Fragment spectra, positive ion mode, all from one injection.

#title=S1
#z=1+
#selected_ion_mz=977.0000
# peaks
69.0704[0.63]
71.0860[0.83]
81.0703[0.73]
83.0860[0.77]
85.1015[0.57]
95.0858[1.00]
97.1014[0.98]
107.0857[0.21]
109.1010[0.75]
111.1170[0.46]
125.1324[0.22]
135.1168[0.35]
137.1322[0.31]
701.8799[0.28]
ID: By mass alone: 137.1322 C10H17+, 135.1168 C10H15+, 125.1324 C9H17+, 111.1170 C8H15+, 109.1010 C8H13+, 107.0857 C8H11+, 97.1014 C7H13+, 95.0858 C7H11+, 85.1015 C6H13+, 83.0860 C6H11+, 81.0703 C6H9+, 71.0860 C5H11+, 69.0704 C5H9+. Retention 22.5 min. Energy setting: 30.

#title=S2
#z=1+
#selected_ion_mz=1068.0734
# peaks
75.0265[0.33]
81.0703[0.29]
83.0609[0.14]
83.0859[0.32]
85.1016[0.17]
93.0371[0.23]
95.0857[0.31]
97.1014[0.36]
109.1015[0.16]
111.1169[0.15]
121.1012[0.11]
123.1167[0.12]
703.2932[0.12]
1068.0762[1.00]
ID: By mass alone: 123.1167 C9H15+, 121.1012 C9H13+, 111.1169 C8H15+, 109.1015 C8H13+, 97.1014 C7H13+, 95.0857 C7H11+, 85.1016 C6H13+, 83.0859 C6H11+, 83.0609 C4H7N2+, 81.0703 C6H9+. Retention 22.4 min. Energy setting: 30.

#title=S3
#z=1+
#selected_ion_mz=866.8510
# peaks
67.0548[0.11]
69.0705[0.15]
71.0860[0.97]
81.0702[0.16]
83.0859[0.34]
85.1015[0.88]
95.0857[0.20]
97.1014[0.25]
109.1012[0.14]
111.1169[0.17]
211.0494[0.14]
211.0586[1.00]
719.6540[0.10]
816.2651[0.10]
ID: Ion formula probably C55H112NO5+. A better scan would help confirm this. (p = 0.85). Retention 22.4 min. Energy setting: 30.
Assigned peaks: 67.0548: C5H7+ | 69.0705: C5H9+ | 71.0860: C5H11+ | 81.0702: C6H9+ | 83.0859: C6H11+ | 85.1015: C6H13+ | 95.0857: C7H11+ | 97.1014: C7H13+ | 109.1012: C8H13+ | 111.1169: C8H15+

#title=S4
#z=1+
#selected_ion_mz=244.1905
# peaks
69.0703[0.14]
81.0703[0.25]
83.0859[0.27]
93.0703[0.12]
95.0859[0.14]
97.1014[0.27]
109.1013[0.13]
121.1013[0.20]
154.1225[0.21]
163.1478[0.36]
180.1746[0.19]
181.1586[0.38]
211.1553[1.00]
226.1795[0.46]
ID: Ion C13H26NO3+, likely [M+H]+ of C13H25NO3; structure open. (p = 0.89). Retention 22.4 min. Energy setting: 30.
Assigned peaks: 69.0703: C5H9+ (C8H17NO3 lost) | 81.0703: C6H9+ (C7H17NO3 lost) | 83.0859: C6H11+ (C7H15NO3 lost) | 93.0703: C7H9+ (C6H17NO3 lost) | 95.0859: C7H11+ (C6H15NO3 lost) | 97.1014: C7H13+ (C6H13NO3 lost) | 109.1013: C8H13+ (C5H13NO3 lost) | 121.1013: C9H13+ (C4H13NO3 lost) | 154.1225: C9H16NO+ (C4H10O2 lost) | 163.1478: C12H19+ (CH7NO3 lost) | 180.1746: C12H22N+ (CH2O2 + H2O lost) | 181.1586: C12H21O+ (CH5NO2 lost) | 226.1795: C13H24NO2+ (H2O lost)
Structure candidates for C13H25NO3 [M+H]+, most likely first: 12-formamidododecanoic acid, O=CNCCCCCCCCCCCC(=O)O, p=0.08 | N-Undecanoylglycine, CCCCCCCCCCC(=O)NCC(=O)O, p=0.08 | 13-amino-13-oxotridecanoic acid, NC(=O)CCCCCCCCCCCC(=O)O (in silico), p=0.03 | something else, p=0.81

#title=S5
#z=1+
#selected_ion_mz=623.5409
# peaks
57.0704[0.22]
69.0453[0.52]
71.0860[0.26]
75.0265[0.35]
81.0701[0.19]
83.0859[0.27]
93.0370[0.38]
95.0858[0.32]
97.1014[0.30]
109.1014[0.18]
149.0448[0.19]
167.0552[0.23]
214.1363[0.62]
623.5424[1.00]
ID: By mass alone: 149.0448 C5H9O5+, 109.1014 C8H13+, 97.1014 C7H13+, 95.0858 C7H11+, 83.0859 C6H11+, 81.0701 C6H9+, 71.0860 C5H11+, 69.0453 C3H5N2+, 57.0704 C4H9+. Retention 22.5 min. Energy setting: 30.

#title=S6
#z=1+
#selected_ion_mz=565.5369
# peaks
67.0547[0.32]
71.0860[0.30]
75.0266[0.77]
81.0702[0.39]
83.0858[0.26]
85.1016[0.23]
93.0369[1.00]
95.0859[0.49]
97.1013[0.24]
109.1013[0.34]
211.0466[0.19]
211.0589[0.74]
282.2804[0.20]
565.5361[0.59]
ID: By mass alone: 109.1013 C8H13+, 97.1013 C7H13+, 95.0859 C7H11+, 85.1016 C6H13+, 83.0858 C6H11+, 81.0702 C6H9+, 71.0860 C5H11+, 67.0547 C5H7+. Retention 22.5 min. Energy setting: 30.

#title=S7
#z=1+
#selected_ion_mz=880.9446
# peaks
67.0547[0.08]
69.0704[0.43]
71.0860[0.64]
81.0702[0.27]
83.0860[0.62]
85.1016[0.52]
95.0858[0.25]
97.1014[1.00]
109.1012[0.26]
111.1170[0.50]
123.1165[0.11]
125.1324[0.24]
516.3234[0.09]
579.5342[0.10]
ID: By mass alone: 125.1324 C9H17+, 123.1165 C9H15+, 111.1170 C8H15+, 109.1012 C8H13+, 97.1014 C7H13+, 95.0858 C7H11+, 85.1016 C6H13+, 83.0860 C6H11+, 81.0702 C6H9+, 71.0860 C5H11+, 69.0704 C5H9+, 67.0547 C5H7+. Retention 22.4 min. Energy setting: 30.

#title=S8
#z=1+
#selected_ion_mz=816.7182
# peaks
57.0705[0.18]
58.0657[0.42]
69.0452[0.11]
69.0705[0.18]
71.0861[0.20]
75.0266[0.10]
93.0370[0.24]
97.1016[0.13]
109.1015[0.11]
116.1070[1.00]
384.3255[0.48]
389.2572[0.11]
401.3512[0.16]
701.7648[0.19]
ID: By mass alone: 116.1070 C6H14NO+, 109.1015 C8H13+, 97.1016 C7H13+, 71.0861 C5H11+, 69.0705 C5H9+, 69.0452 C3H5N2+, 58.0657 C3H8N+. Retention 22.5 min. Energy setting: 30.

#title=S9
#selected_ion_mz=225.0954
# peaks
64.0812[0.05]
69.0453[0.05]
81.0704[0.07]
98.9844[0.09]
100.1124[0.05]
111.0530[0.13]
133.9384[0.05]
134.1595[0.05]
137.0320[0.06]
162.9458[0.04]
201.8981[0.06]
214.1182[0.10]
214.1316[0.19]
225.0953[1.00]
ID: By mass alone: 81.0704 C6H9+, 69.0453 C3H5N2+. Retention 22.5 min. Energy setting: 30.

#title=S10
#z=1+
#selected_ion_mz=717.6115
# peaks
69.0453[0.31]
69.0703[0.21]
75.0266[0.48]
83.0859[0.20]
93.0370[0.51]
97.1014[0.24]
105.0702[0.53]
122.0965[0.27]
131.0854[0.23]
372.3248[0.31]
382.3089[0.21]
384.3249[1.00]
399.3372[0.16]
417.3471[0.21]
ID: By mass alone: 131.0854 C10H11+, 122.0965 C8H12N+, 105.0702 C8H9+, 97.1014 C7H13+, 83.0859 C6H11+, 69.0703 C5H9+, 69.0453 C3H5N2+. Retention 22.4 min. Energy setting: 30.

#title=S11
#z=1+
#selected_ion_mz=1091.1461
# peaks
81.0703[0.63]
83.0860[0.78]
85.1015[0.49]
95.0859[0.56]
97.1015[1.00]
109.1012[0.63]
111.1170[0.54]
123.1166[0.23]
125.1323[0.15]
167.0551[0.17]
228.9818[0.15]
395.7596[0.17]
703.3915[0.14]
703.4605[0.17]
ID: By mass alone: 125.1323 C9H17+, 123.1166 C9H15+, 111.1170 C8H15+, 109.1012 C8H13+, 97.1015 C7H13+, 95.0859 C7H11+, 85.1015 C6H13+, 83.0860 C6H11+, 81.0703 C6H9+. Retention 22.4 min. Energy setting: 30.

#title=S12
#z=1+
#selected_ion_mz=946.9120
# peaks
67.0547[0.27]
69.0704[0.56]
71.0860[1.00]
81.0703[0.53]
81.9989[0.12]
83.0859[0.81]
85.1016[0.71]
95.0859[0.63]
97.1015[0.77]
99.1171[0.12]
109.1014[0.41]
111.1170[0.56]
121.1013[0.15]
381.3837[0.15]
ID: By mass alone: 121.1013 C9H13+, 111.1170 C8H15+, 109.1014 C8H13+, 99.1171 C7H15+, 97.1015 C7H13+, 95.0859 C7H11+, 85.1016 C6H13+, 83.0859 C6H11+, 81.0703 C6H9+, 71.0860 C5H11+, 69.0704 C5H9+, 67.0547 C5H7+. Retention 22.5 min. Energy setting: 30.

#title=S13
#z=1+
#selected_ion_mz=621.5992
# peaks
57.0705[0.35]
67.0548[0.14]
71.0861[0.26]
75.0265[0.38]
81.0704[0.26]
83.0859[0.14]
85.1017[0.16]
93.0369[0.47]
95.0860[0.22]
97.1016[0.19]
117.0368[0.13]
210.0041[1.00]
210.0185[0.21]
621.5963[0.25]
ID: By mass alone: 97.1016 C7H13+, 95.0860 C7H11+, 85.1017 C6H13+, 83.0859 C6H11+, 81.0704 C6H9+, 71.0861 C5H11+, 67.0548 C5H7+. Retention 22.4 min. Energy setting: 30.

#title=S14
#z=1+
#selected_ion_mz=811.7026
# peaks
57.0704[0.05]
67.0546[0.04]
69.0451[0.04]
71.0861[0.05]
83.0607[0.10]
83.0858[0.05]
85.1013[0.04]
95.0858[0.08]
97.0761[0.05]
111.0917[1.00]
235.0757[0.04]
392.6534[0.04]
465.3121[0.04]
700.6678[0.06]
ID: By mass alone: 111.0917 C6H11N2+, 95.0858 C7H11+, 83.0858 C6H11+, 83.0607 C4H7N2+, 71.0861 C5H11+, 57.0704 C4H9+. Retention 22.4 min. Energy setting: 30.

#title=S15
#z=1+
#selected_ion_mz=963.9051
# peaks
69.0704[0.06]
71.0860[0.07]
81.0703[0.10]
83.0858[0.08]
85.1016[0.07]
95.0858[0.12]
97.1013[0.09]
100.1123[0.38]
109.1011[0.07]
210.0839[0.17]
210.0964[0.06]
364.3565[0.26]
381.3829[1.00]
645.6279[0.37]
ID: By mass alone: 109.1011 C8H13+, 100.1123 C6H14N+, 97.1013 C7H13+, 95.0858 C7H11+, 85.1016 C6H13+, 83.0858 C6H11+, 81.0703 C6H9+, 71.0860 C5H11+, 69.0704 C5H9+. Retention 22.5 min. Energy setting: 30.

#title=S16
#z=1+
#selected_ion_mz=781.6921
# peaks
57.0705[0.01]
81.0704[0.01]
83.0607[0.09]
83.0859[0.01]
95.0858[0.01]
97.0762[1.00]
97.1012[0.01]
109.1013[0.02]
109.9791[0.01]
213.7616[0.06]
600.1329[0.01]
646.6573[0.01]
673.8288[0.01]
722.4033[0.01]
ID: By mass alone: 97.0762 C5H9N2+, 83.0607 C4H7N2+. Retention 22.4 min. Energy setting: 30.

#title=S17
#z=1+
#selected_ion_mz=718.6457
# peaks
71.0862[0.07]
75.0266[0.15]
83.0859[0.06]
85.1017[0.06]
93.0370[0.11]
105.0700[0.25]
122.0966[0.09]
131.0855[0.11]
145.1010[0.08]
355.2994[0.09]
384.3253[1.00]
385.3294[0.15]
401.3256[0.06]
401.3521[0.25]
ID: By mass alone: 145.1010 C11H13+, 131.0855 C10H11+, 122.0966 C8H12N+, 105.0700 C8H9+, 85.1017 C6H13+, 83.0859 C6H11+. Retention 22.5 min. Energy setting: 30.

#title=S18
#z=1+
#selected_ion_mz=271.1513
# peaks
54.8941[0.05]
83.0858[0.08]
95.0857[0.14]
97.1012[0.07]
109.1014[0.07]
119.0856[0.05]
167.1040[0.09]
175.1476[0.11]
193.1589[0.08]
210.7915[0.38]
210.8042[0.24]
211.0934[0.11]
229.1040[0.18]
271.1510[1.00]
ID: Losses from the precursor: C3H6 to 229.1040. By mass alone: 119.0856 C9H11+, 109.1014 C8H13+, 97.1012 C7H13+, 95.0857 C7H11+, 83.0858 C6H11+. Retention 22.4 min. Energy setting: 30.

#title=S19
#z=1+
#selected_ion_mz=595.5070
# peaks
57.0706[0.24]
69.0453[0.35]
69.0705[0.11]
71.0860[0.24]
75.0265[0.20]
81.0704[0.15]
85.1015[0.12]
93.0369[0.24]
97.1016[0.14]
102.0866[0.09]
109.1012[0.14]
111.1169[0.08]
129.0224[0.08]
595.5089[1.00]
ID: By mass alone: 111.1169 C8H15+, 109.1012 C8H13+, 97.1016 C7H13+, 85.1015 C6H13+, 81.0704 C6H9+, 71.0860 C5H11+. Retention 22.4 min. Energy setting: 30.

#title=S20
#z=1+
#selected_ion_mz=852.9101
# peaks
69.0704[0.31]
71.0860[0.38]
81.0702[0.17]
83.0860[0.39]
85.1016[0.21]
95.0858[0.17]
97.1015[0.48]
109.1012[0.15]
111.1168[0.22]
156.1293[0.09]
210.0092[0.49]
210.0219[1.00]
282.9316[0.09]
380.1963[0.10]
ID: By mass alone: 111.1168 C8H15+, 109.1012 C8H13+, 97.1015 C7H13+, 95.0858 C7H11+, 85.1016 C6H13+, 83.0860 C6H11+, 81.0702 C6H9+, 71.0860 C5H11+, 69.0704 C5H9+. Retention 22.4 min. Energy setting: 30.

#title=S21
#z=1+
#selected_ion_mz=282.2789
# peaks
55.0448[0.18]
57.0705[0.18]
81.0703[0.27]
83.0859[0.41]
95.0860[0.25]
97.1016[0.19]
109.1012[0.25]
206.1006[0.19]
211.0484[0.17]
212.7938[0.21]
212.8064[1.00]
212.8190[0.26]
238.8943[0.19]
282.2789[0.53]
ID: Ion formula probably C18H36NO+. Some main peaks are unassigned, so the spectrum may be mixed. Retention 22.5 min. Energy setting: 30.

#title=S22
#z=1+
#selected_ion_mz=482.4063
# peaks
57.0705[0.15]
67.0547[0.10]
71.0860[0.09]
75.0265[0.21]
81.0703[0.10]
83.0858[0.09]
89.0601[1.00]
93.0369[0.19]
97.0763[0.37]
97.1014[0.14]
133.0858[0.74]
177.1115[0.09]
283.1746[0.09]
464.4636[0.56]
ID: Ion formula probably C25H56NO7+. This spectrum alone may not be enough to confirm it. (p = 0.57) The spectrum may be mixed. Retention 22.5 min. Energy setting: 30.
Assigned peaks: 57.0705: C4H9+ | 67.0547: C5H7+ | 71.0860: C5H11+ | 81.0703: C6H9+ | 83.0858: C6H11+ | 97.1014: C7H13+ | 283.1746: C12H27O7+ (C13H29N lost)
Structure candidates for C25H52O7 [M+NH4]+, most likely first: CCCCCCCCCCCCCOCCOCCOCCOCCOCCOCCO, p=0.14 | CCCCCCCCCCCC(C)OCCOCCOCCOCCOCCOCCO (in silico), p=0.03 | something else, p=0.83

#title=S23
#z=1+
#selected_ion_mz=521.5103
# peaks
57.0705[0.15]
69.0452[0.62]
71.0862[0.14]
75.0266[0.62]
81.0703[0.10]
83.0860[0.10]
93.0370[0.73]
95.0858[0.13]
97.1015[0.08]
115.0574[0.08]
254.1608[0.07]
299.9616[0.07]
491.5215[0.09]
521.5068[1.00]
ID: By mass alone: 97.1015 C7H13+, 95.0858 C7H11+, 83.0860 C6H11+, 81.0703 C6H9+, 69.0452 C3H5N2+. Retention 22.4 min. Energy setting: 30.

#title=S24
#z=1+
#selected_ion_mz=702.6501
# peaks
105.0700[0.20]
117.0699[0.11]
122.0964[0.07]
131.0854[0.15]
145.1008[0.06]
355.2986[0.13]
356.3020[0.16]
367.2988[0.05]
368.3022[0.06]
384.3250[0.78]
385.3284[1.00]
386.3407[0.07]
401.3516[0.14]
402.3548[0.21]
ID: By mass alone: 145.1008 C11H13+, 131.0854 C10H11+, 122.0964 C8H12N+, 117.0699 C9H9+, 105.0700 C8H9+. The spectrum may be mixed. Retention 22.5 min. Energy setting: 30.

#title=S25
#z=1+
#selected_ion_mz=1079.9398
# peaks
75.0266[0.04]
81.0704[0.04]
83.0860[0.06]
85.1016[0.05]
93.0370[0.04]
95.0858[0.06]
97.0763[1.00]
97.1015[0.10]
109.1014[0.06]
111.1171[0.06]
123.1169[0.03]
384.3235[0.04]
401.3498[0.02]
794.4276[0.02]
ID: By mass alone: 111.1171 C8H15+, 109.1014 C8H13+, 97.1015 C7H13+, 97.0763 C5H9N2+, 95.0858 C7H11+, 83.0860 C6H11+. Retention 22.5 min. Energy setting: 30.

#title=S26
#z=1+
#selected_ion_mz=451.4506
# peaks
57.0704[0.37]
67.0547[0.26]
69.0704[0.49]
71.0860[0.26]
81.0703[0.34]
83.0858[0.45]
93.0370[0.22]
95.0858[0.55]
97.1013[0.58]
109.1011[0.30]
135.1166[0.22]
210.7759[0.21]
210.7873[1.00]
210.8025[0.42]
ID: Ion formula probably C30H59O2+. (p = 0.74). Retention 22.5 min. Energy setting: 30.
Assigned peaks: 57.0704: C4H9+ | 67.0547: C5H7+ | 69.0704: C5H9+ | 71.0860: C5H11+ | 81.0703: C6H9+ | 83.0858: C6H11+ | 95.0858: C7H11+ | 97.1013: C7H13+ | 109.1011: C8H13+ | 135.1166: C10H15+
Structure candidates for C30H60O3 [M+H-H2O]+, most likely first: 23-hydroxytriacontanoic acid, CCCCCCCC(O)CCCCCCCCCCCCCCCCCCCCCC(=O)O, p=0.07 | something else, p=0.93

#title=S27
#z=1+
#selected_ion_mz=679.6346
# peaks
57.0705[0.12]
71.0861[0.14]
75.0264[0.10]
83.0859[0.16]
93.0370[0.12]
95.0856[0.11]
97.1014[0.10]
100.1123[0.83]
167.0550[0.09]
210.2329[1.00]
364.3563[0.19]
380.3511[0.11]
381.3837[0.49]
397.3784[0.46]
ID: Composition C42H83N2O4+; not identified further. (p = 0.95). Retention 22.5 min. Energy setting: 30.
Assigned peaks: 57.0705: C4H9+ | 71.0861: C5H11+ | 83.0859: C6H11+ | 95.0856: C7H11+ | 97.1014: C7H13+ | 100.1123: C6H14N+ | 381.3837: C24H49N2O+ | 397.3784: C24H49N2O2+

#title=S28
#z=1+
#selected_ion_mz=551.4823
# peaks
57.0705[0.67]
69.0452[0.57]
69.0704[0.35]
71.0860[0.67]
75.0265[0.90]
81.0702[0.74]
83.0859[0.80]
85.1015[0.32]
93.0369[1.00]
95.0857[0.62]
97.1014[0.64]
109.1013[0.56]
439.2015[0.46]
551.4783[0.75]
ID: By mass alone: 109.1013 C8H13+, 97.1014 C7H13+, 95.0857 C7H11+, 85.1015 C6H13+, 83.0859 C6H11+, 81.0702 C6H9+, 71.0860 C5H11+, 69.0704 C5H9+, 69.0452 C3H5N2+. Retention 22.4 min. Energy setting: 30.

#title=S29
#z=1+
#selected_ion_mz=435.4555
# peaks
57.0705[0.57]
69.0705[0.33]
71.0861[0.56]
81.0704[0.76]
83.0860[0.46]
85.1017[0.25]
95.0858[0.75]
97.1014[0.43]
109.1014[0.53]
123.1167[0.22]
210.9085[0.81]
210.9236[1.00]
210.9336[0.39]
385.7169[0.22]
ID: By mass alone: 123.1167 C9H15+, 109.1014 C8H13+, 97.1014 C7H13+, 95.0858 C7H11+, 85.1017 C6H13+, 83.0860 C6H11+, 81.0704 C6H9+. Retention 22.5 min. Energy setting: 30.

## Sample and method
Mass spectrometer: Thermo Q Exactive HF-X Orbitrap
Method: reversed phase C30, polarity switching
Run type: pooled QC
Sample metadata: material: Blood (plasma); sec fraction: QC Pool; sample source: Plasma VLDL Fraction; chromatography: Reversed phase; Thermo Accucore C30 (150 x 2.1 mm, 2.6 µm)
Study: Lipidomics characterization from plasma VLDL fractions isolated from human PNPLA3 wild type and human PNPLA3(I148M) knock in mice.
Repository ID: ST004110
